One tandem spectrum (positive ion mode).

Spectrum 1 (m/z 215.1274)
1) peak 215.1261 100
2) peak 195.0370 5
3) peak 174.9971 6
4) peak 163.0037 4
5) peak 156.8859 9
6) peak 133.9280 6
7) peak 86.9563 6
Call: Tentative composition C11H19O4+. Another ion of the same compound would help confirm this. RT 2.4 min.

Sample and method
Organism: Homo sapiens
Instrument: maXis
This injection: run type: standard
Dataset: DrugMetabolism
